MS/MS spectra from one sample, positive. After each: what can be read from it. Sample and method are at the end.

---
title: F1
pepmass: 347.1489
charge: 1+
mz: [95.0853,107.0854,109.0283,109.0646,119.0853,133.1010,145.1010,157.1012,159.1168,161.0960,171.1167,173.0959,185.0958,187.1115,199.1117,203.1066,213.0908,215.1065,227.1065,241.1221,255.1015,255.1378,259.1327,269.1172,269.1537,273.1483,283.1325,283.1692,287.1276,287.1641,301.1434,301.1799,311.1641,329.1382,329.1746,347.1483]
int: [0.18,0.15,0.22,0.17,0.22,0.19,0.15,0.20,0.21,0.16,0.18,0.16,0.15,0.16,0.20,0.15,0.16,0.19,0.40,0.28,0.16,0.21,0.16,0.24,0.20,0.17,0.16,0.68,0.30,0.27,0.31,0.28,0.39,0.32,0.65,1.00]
ann: ["C7H11+","C8H11+","C6H5O2+","C7H9O+","C9H11+","C10H13+","C11H13+","C12H13+","C12H15+","C11H13O+","C13H15+","C12H13O+","C13H13O+","C13H15O+","C14H15O+","C13H15O2+","C14H13O2+","C14H15O2+","C15H15O2+","C16H17O2+","C16H15O3+","C17H19O2+","C16H19O3+","C17H17O3+","C18H21O2+","C17H21O3+","C18H19O3+",null,"C17H19O4+",null,"C18H21O4+",null,null,"C19H21O5+",null,"C19H23O6+ (precursor)"]
Interpretation: The ion is C19H23O6+. Observed at 7.1 min.

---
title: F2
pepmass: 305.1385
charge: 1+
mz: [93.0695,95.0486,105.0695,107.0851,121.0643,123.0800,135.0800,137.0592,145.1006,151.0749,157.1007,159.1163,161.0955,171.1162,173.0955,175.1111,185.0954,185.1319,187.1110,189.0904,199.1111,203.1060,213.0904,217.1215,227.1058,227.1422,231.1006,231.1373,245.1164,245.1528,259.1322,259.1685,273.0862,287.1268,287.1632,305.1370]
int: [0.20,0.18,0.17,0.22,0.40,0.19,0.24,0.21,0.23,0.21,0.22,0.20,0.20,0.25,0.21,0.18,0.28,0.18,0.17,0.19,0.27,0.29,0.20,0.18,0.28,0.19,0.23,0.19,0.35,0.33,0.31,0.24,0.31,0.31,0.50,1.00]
ann: ["C7H9+","C6H7O+","C8H9+","C8H11+","C8H9O+","C8H11O+","C9H11O+","C8H9O2+","C11H13+","C9H11O2+","C12H13+","C12H15+","C11H13O+","C13H15+","C12H13O+","C12H15O+","C13H13O+","C14H17+","C13H15O+","C12H13O2+","C14H15O+","C13H15O2+","C14H13O2+","C14H17O2+","C15H15O2+","C16H19O+","C14H15O3+","C15H19O2+","C15H17O3+",null,"C16H19O3+",null,null,"C17H19O4+",null,"C17H21O5+ (precursor)"]
Interpretation: The ion is C17H21O5+. Observed at 7.2 min.

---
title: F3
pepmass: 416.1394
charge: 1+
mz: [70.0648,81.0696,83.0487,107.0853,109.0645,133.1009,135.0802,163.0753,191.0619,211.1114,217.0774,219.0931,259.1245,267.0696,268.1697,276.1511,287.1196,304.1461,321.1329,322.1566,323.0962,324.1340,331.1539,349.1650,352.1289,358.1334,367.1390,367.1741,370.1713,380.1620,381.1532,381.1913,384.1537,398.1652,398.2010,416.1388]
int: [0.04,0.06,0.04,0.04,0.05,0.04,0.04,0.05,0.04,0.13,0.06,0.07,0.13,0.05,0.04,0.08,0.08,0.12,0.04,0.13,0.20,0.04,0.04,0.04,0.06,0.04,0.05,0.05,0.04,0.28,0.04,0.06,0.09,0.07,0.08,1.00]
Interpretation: Neutral losses: HCl to 380.1620. Low-mass fragments fit 135.0802 C9H11O+, 133.1009 C10H13+, 109.0645 C7H9O+, 107.0853 C8H11+, 83.0487 C5H7O+, 81.0696 C6H9+, 70.0648 C4H8N+. No formula scored well. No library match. Observed at 7.3 min.

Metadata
Instrument: Orbitrap Fusion Lumos
Preparation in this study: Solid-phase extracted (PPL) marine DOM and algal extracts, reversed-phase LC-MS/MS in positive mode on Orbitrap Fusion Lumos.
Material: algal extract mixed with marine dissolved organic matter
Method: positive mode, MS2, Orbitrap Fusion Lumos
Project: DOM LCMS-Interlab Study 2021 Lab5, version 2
